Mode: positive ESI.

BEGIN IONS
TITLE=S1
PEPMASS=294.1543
230.139 999 C11H20NO4+
212.128 435 C11H18NO3+
258.132 409 C12H20NO5+
86.096 388 C5H12N+
128.106 341 C7H14NO+
276.144 222 C12H22NO6+
174.970 201
132.101 189 C6H14NO2+
231.143 187
156.062 181
88.039 166 C3H6NO2+
85.030 149 C4H5O2+
97.030 138
138.054 137 C7H8NO2+
143.059 129
114.948 126
161.069 125
173.959 118
132.958 114
129.111 112
144.065 106 C6H10NO3+
99.043 96 C5H7O2+
END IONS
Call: C12H24NO7+; most likely C12H23NO7 as [M+H]+. No structure assigned. Class: Carboxylic acids and derivatives. Observed at 34 s.

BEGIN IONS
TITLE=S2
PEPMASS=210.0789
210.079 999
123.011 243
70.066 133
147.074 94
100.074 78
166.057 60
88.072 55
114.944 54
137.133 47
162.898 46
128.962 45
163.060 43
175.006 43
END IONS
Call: Ion formula C7H16NO4S+; adduct and structure open. A better scan would help confirm this. Observed at 36 s.

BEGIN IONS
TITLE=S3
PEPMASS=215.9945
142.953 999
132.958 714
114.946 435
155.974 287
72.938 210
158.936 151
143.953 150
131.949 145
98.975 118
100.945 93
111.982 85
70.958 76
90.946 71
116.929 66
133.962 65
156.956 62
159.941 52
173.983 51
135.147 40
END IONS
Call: Reads as inorganic or metal-containing ion. Observed at 46 s.

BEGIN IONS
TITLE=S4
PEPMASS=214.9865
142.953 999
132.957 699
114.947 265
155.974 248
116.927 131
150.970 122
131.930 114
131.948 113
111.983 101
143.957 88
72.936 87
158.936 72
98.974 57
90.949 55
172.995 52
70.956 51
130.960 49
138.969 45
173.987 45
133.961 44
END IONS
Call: Reads as inorganic or metal-containing ion. Observed at 47 s.

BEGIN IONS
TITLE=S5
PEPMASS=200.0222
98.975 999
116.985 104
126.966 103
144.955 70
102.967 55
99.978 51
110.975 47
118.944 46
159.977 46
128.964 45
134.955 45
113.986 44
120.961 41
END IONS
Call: Reads as inorganic or metal-containing ion. Observed at 60 s.

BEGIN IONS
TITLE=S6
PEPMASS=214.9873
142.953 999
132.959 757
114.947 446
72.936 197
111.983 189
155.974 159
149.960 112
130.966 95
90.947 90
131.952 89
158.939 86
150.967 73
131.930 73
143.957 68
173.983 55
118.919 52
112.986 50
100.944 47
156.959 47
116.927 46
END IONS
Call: Reads as inorganic or metal-containing ion. Observed at 68 s.

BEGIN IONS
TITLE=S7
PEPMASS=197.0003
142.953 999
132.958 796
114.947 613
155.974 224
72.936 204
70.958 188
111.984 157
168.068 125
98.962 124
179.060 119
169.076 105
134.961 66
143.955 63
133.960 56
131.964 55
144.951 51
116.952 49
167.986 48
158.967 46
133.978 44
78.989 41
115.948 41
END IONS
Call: Reads as inorganic or metal-containing ion. Observed at 75 s.

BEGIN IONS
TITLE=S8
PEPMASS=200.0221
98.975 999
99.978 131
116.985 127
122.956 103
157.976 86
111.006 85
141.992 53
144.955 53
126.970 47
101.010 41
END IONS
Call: Reads as inorganic or metal-containing ion. Observed at 99 s.

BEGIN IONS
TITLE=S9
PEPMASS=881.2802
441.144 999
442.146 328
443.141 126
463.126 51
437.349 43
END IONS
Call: [2M+H]+ of C18H24N4O7S; best candidate, uncertain: Cc1cc(C)nc(NS(=O)(=O)c2ccc(NC3OC(CO)C(O)C(O)C3O)cc2)n1. This ion alone may not settle the call. Observed at 129 s.

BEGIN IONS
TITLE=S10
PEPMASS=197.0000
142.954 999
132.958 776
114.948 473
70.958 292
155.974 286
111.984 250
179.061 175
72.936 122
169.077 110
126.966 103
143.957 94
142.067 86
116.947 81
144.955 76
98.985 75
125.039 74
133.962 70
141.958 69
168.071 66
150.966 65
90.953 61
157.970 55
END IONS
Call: Reads as inorganic or metal-containing ion. Observed at 134 s.

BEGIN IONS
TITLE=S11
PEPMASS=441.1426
441.142 999 C18H25N4O7S+ precursor
186.032 912
124.087 689 C6H10N3+ (*Nc1nc(C)cc(C)n1)
254.101 569
108.044 487 C6H6NO+
156.011 351 C6H6NO2S+
318.064 245 C12H16NO7S+ (*S(=O)(=O)c1ccc(NC2OC(CO)C(O)C(O)C2O)cc1)
204.043 230
92.049 166 C6H6N+
321.101 146
279.089 133
145.050 116
122.061 102 C7H8NO+
238.108 100
93.056 90
134.059 85 C8H8NO+
118.064 80 C8H8N+
94.065 78 C6H8N+
255.107 76
187.034 74
121.052 71
236.092 61 C12H14NO4+
END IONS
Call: Likely Cc1cc(C)nc(NS(=O)(=O)c2ccc(NC3OC(CO)C(O)C(O)C3O)cc2)n1 (C18H24N4O7S, [M+H]+). Class: Benzene and substituted derivatives. Observed at 136 s.
Structure candidates for C18H24N4O7S [M+H]+, most likely first: Cc1cc(C)nc(NS(=O)(=O)c2ccc(NC3OC(CO)C(O)C(O)C3O)cc2)n1 77% | none of these 23%

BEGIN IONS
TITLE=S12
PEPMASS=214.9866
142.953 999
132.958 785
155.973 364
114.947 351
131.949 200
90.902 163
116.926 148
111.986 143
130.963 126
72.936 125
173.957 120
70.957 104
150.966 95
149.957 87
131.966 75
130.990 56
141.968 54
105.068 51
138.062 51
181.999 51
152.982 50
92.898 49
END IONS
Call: Reads as inorganic or metal-containing ion. Observed at 143 s.

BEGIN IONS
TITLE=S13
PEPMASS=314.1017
296.090 999 C17H14NO4+
238.085 937 C15H12NO2+
236.070 302 C15H10NO2+
282.075 202 C16H12NO4+
239.092 160
210.091 142 C14H12NO+
210.053 125 C13H8NO2+
297.096 105
228.102 84 C14H14NO2+
182.061 77
284.088 70
268.103 66
151.124 57
268.060 57 C15H10NO4+
102.971 54
238.771 54
179.067 51
174.085 50
102.092 48
136.934 48
194.963 48
269.109 48
END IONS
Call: Ion formula probably C17H16NO5+. Observed at 144 s.

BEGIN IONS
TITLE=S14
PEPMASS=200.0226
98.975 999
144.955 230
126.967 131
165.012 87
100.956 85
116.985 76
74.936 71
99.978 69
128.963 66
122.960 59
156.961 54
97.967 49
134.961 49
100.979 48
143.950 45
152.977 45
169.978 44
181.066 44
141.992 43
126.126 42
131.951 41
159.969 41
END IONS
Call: Reads as inorganic or metal-containing ion. Observed at 153 s.

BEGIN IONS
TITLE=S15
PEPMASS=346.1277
238.087 999 C15H12NO2+
270.112 459 C16H16NO3+
239.091 158
210.093 123 C14H12NO+
271.113 93
104.991 72
282.075 72 C16H12NO4+
205.037 62
145.925 56
284.087 54
311.789 53
201.120 52
245.926 50
242.062 49
297.093 49
327.110 48
199.098 47
296.091 47 C17H14NO4+
226.050 47 C13H8NO3+
138.942 45
201.145 45
295.109 45
END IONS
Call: Ion formula probably C18H20NO6+. Observed at 155 s.

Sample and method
MS platform: impact
Medium: SCFM1 artificial sputum medium
Time: 72 h
Run type: medium control
Setting: static 24-well plate, 37 C
Data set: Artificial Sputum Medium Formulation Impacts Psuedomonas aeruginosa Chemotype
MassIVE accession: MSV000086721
